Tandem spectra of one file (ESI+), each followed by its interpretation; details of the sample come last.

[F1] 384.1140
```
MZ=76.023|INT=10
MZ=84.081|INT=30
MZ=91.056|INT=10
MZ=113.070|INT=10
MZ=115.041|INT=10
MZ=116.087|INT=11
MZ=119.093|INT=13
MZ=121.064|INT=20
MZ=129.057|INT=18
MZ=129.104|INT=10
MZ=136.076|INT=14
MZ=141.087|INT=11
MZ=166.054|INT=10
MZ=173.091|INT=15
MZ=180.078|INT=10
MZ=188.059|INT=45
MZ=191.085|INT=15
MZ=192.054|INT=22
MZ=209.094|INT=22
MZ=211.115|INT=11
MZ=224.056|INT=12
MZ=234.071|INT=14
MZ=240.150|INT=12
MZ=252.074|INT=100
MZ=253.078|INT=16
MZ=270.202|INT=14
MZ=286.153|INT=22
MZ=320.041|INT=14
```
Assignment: [M+H]+ of C14H17N5O8, probably S-N6-succinyladenosine, O=C(O)CC(Nc1ncnc2c1ncn2C1OC(CO)C(O)C1O)C(=O)O. This scan alone may not settle the call. Confidence 0.73. Retention 1.8 min.
Peaks: 84.081 = C5H10N+; 115.041 = C8H5N+•; 121.064 = C8H9O+; 129.057 = C9H7N+•; 136.076 = C8H10NO+; 173.091 = C7H13N2O3+; 192.054 = C9H8N2O3+•; 209.094 = C13H11N3+•; 234.071 = C7H12N3O6+; 252.074 = C11H12N2O5+•
Ranked candidates for C14H17N5O8 [M+H]+: S-N6-succinyladenosine, O=C(O)CC(Nc1ncnc2c1ncn2C1OC(CO)C(O)C1O)C(=O)O, p=0.73; other, p=0.27

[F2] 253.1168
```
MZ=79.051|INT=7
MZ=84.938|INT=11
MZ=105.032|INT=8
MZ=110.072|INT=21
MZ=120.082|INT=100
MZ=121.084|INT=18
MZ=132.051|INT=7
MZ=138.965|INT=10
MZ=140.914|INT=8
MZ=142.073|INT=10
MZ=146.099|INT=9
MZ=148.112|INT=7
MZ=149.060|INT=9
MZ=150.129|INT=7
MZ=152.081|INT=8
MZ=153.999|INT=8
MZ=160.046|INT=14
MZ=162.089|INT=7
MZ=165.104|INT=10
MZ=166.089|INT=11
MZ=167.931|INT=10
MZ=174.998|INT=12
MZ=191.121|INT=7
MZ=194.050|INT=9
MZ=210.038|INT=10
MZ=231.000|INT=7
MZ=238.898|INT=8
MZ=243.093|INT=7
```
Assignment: The ion is C12H17N2O4+. This scan alone may not settle the call. Retention 1.7 min.

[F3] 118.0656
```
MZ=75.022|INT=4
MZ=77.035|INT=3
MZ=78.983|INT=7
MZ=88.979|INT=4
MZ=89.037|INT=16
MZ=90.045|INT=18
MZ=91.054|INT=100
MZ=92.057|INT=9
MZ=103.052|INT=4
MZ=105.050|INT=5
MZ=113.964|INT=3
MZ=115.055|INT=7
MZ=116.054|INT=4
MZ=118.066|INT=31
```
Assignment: The ion is C8H8N+. This scan alone may not settle the call. Confidence 0.98. Retention 2.1 min.
Peaks: 89.037 = C7H5+; 91.054 = C7H7+; 118.066 = precursor

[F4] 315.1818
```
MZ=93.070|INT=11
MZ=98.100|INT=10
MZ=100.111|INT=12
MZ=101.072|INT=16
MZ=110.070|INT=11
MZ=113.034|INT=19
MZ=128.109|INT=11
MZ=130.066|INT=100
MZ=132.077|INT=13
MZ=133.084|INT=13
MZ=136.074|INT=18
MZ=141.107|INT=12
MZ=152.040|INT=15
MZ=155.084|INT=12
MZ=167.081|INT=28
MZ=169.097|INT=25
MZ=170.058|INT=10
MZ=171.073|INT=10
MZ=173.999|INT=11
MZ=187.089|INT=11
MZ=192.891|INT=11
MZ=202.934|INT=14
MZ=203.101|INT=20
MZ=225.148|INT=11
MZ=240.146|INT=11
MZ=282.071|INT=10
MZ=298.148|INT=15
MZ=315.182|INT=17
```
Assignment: Likely formula C17H22N4O2 ([M+H]+, ion C17H23N4O2+). This scan alone may not settle the call. Confidence 0.74. Retention 1.7 min.
Peaks: 93.070 = C7H9+; 100.111 = C6H14N+; 110.070 = C5H8N3+; 113.034 = C4H5N2O2+; 130.066 = C9H8N+; 132.077 = C4H10N3O2+; 155.084 = C12H11+; 167.081 = C8H11N2O2+; 169.097 = C8H13N2O2+; 170.058 = C9H6N4+•; 225.148 = C11H19N3O2+•; 315.182 = precursor

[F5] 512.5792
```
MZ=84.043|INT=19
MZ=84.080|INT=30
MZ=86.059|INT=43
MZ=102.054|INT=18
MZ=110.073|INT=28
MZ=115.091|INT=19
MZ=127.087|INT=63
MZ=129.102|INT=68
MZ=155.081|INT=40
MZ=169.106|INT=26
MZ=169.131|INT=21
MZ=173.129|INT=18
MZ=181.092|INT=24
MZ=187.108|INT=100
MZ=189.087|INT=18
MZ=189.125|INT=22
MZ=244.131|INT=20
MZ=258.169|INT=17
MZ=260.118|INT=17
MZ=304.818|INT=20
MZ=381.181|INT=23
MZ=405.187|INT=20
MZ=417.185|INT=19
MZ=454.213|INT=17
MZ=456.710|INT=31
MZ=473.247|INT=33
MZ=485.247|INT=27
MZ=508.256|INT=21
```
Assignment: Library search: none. Formula: undetermined. By mass alone: 127.087 C6H11N2O+, 102.054 C4H8NO2+, 84.080 C5H10N+. Possible markers: 84.080 (lysine or pipecolate immonium). Retention 2.2 min.

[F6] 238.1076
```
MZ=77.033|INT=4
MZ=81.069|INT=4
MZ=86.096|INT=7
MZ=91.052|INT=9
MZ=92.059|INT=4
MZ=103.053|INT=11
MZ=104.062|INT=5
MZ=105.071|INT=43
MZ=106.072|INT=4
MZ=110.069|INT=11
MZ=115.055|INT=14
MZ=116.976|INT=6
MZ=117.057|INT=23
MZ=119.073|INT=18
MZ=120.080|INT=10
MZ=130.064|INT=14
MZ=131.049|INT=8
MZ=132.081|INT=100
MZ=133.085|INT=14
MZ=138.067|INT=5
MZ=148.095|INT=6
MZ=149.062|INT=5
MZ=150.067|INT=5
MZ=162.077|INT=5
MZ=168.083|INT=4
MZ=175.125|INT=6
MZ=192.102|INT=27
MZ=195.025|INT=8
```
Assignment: [M+H]+ of C12H15NO4; a weak lead is 2-[(2-methoxyacetyl)amino]-3-phenylpropanoic acid, COCC(=O)NC(Cc1ccccc1)C(=O)O or something close to it. Likely class: Carboxylic acids and derivatives. Confidence 0.50. Retention 2.1 min.
Peaks: 81.069 = C6H9+; 86.096 = C5H12N+; 115.055 = C9H7+; 117.057 = C8H7N+•; 119.073 = C8H9N+•; 120.080 = C8H10N+; 130.064 = C9H8N+; 131.049 = C9H7O+; 132.081 = C9H10N+; 192.102 = C11H14NO2+
Ranked candidates for C12H15NO4 [M+H]+: 2-[(2-methoxyacetyl)amino]-3-phenylpropanoic acid, COCC(=O)NC(Cc1ccccc1)C(=O)O, p=0.33; N-lactoyl-phenylalanine, CC(O)C(=O)NC(Cc1ccccc1)C(=O)O, p=0.05; other, p=0.62

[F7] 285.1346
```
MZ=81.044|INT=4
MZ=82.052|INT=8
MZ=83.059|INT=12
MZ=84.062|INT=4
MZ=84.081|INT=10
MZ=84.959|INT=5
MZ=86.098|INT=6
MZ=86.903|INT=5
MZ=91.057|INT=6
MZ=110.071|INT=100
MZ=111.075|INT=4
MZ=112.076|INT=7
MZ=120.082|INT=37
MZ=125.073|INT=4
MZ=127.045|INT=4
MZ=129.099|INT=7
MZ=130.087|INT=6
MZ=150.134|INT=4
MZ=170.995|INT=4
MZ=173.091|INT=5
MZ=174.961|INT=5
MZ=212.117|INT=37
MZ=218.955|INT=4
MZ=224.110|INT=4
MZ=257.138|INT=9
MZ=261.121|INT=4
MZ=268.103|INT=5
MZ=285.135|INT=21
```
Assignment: [M+H]+ of C15H16N4O2; a weak lead is CYCLO(-HIS-PHE), O=C1NC(Cc2cnc[nH]2)C(=O)NC1Cc1ccccc1 or something close to it. Confidence 0.66. Retention 1.9 min.
Peaks: 81.044 = C4H5N2+; 83.059 = C4H7N2+; 84.081 = C5H10N+; 110.071 = C5H8N3+; 212.117 = C13H14N3+; 257.138 = C14H17N4O+; 285.135 = precursor
Ranked candidates: CYCLO(-HIS-PHE), O=C1NC(Cc2cnc[nH]2)C(=O)NC1Cc1ccccc1 as [M+H]+, p=0.66; Phe-his, NC(Cc1ccccc1)C(=O)NC(Cc1cnc[nH]1)C(=O)O as [M+H-H2O]+, p=0.09; other, p=0.25

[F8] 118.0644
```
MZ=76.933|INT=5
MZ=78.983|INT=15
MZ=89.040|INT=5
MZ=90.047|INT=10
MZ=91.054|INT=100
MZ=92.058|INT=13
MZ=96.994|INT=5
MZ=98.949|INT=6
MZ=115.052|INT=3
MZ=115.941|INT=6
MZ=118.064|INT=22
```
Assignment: The ion is C8H8N+. This scan alone may not settle the call. Confidence 0.97. Retention 2.1 min.
Peaks: 91.054 = C7H7+; 118.064 = precursor

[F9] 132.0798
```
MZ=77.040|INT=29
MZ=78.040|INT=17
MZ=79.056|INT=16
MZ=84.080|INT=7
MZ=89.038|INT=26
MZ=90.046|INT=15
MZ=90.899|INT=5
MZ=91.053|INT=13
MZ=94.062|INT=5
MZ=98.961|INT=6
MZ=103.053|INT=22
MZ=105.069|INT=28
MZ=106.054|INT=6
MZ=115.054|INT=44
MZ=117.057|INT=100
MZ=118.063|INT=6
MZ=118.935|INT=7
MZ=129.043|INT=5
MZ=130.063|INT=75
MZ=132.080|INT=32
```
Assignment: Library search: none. Formula: undetermined. Losses from the precursor: NH3 to 115.054, HCN to 105.069. By mass alone: 115.054 C9H7+, 105.069 C8H9+, 89.038 C7H5+. Retention 2.1 min.

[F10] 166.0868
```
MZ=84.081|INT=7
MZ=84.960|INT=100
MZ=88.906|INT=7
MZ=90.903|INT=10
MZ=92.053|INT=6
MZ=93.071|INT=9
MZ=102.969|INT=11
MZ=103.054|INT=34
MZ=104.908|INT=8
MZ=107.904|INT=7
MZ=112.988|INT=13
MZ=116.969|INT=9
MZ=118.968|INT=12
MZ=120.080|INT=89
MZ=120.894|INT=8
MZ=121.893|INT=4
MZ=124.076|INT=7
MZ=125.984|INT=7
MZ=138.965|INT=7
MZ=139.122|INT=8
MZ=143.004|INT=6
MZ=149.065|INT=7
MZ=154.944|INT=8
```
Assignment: The ion is C9H12NO2+. Much of the strong signal is not assigned to this ion. Retention 1.9 min.

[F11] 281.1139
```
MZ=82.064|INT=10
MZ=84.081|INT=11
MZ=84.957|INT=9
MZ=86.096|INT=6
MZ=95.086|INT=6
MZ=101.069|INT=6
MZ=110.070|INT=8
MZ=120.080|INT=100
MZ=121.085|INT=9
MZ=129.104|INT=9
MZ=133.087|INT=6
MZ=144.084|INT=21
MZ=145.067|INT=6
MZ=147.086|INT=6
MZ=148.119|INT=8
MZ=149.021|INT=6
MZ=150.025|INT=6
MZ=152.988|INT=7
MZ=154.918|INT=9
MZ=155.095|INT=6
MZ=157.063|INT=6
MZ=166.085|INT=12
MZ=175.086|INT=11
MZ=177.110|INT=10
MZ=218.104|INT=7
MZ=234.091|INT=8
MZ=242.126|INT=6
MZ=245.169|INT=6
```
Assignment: [M+H]+ of C13H16N2O5; a weak lead is Asp-Phe, NC(CC(=O)O)C(=O)NC(Cc1ccccc1)C(=O)O or something close to it. Confidence 0.56. Retention 2.2 min.
Peaks: 84.081 = C5H10N+; 86.096 = C5H12N+; 95.086 = C7H11+; 120.080 = C8H10N+; 133.087 = C6H13O3+; 166.085 = C9H12NO2+; 175.086 = C10H11N2O+
Ranked candidates for C13H16N2O5 [M+H]+: Asp-Phe, NC(CC(=O)O)C(=O)NC(Cc1ccccc1)C(=O)O, p=0.56; H-phe-asp-oh, NC(Cc1ccccc1)C(=O)NC(CC(=O)O)C(=O)O, p=0.04; other, p=0.40

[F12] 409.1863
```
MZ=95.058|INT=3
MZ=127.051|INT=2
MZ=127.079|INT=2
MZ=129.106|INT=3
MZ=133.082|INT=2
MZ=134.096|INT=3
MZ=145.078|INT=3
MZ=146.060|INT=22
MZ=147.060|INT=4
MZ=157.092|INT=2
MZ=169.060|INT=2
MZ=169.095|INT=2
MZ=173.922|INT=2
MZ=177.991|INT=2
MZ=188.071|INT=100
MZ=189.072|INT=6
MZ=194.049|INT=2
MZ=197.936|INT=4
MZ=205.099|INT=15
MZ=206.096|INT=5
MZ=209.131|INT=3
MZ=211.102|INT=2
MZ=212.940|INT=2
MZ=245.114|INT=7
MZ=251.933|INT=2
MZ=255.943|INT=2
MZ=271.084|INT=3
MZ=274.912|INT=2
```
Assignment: Likely formula C22H24N4O4 ([M+H]+, ion C22H25N4O4+). Confidence 0.82. Retention 2.1 min.
Peaks: 146.060 = C9H8NO+; 188.071 = C11H10NO2+; 206.096 = C15H12N+

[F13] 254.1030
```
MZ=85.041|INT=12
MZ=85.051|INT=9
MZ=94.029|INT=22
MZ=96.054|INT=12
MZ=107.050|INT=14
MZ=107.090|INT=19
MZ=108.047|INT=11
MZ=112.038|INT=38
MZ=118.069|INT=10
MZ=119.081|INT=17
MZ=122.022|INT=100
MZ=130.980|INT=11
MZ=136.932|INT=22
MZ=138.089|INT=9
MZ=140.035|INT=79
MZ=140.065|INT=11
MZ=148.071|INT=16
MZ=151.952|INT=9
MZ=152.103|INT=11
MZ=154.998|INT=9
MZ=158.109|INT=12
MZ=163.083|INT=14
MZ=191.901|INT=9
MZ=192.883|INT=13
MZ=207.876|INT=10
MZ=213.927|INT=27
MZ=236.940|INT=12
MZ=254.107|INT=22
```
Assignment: Ion formula probably C12H16NO5+. This scan alone may not settle the call. Retention 2.0 min.

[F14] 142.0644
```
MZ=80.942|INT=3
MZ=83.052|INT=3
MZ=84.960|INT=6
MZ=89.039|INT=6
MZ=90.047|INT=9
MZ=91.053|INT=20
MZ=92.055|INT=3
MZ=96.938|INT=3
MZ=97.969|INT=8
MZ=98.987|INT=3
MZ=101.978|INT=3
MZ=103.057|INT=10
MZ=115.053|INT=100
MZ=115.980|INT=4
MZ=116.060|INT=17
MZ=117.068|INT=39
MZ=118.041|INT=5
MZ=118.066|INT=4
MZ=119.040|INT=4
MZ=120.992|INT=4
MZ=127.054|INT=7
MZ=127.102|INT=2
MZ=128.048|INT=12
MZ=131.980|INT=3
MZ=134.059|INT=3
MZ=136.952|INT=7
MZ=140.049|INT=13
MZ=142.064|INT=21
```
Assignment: The ion is C10H8N+. This scan alone may not settle the call. Retention 2.1 min.

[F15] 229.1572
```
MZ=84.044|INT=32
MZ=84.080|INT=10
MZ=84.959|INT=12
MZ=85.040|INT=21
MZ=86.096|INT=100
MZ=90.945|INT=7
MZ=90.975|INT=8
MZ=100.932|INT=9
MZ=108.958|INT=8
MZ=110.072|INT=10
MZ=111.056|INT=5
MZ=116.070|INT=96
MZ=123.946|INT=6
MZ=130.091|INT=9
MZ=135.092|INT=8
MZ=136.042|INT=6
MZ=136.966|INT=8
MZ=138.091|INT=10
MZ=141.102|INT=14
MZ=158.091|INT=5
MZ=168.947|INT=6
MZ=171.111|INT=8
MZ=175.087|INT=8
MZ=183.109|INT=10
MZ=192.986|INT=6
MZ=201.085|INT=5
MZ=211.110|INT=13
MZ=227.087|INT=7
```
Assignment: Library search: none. Formula: undetermined. Retention 2.2 min.

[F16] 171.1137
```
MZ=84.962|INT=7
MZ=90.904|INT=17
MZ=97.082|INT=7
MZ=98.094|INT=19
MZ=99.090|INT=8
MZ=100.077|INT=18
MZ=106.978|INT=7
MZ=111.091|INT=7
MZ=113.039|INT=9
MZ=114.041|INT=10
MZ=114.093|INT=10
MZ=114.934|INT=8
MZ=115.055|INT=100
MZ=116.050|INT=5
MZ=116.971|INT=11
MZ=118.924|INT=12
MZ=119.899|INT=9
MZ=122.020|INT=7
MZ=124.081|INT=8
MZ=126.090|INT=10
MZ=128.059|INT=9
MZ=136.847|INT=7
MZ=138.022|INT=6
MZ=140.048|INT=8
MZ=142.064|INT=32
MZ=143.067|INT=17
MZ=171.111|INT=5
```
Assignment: The ion is C8H15N2O2+. This scan alone may not settle the call. Much of the strong signal is not assigned to this ion. Retention 2.1 min.

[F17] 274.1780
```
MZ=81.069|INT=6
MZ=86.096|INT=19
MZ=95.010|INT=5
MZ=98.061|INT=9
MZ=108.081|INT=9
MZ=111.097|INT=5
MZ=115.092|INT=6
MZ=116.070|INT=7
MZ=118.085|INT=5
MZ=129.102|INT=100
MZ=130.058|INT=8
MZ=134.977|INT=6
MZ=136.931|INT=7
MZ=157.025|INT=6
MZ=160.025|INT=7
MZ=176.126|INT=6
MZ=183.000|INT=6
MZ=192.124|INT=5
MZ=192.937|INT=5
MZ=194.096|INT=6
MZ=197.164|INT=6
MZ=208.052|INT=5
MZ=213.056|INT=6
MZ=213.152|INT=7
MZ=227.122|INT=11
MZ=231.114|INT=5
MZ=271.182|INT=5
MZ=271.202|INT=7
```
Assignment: Ion formula probably C12H24N3O4+. This scan alone may not settle the call. Confidence 0.67. Retention 1.9 min.
Peaks: 86.096 = C5H12N+; 108.081 = C7H10N+; 116.070 = C5H10NO2+; 129.102 = C6H13N2O+; 192.124 = C8H18NO4+; 197.164 = C11H21N2O+
Ranked candidates for C12H23N3O4 [M+H]+: Gly-Val-Val, CC(C)C(NC(=O)C(NC(=O)CN)C(C)C)C(=O)O, p=0.13; other, p=0.87

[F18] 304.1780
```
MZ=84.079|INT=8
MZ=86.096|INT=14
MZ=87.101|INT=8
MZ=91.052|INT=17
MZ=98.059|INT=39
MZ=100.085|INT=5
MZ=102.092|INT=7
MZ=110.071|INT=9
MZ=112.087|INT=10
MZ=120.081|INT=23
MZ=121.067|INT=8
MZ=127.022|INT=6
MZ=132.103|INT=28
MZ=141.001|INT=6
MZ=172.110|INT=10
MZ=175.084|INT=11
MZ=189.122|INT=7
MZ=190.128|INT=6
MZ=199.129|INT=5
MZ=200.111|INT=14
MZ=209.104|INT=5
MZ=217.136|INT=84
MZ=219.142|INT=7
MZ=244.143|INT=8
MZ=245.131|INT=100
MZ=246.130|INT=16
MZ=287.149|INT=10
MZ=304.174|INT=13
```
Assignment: Ion formula probably C15H22N5O2+. This scan alone may not settle the call. Much of the strong signal is not assigned to this ion. Retention 2.0 min.

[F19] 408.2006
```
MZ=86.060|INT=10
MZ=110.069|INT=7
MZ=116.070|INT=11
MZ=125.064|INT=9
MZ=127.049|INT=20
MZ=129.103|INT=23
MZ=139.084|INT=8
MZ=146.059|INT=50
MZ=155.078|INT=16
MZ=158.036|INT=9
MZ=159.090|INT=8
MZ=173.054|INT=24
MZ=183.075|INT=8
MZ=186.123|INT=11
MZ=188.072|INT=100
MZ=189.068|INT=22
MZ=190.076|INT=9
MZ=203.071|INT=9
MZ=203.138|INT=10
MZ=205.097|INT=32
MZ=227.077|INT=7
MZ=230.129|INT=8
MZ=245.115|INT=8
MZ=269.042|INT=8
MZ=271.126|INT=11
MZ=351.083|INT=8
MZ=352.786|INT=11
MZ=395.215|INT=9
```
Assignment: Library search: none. Formula: undetermined. By mass alone: 116.070 C5H10NO2+, 86.060 C4H8NO+. Retention 2.1 min.

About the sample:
Source: Gardnerella vaginalis
Acquired on: maXis
Sample metadata: strain: Gardnerella vaginalis JCP8066; time: 72 h anaerobic incubation; material: bacterial culture; extract: methanol; method: polar C18 reverse phase, positive ESI, maXis Q-ToF; medium: fecal culture medium with bile salts
Project: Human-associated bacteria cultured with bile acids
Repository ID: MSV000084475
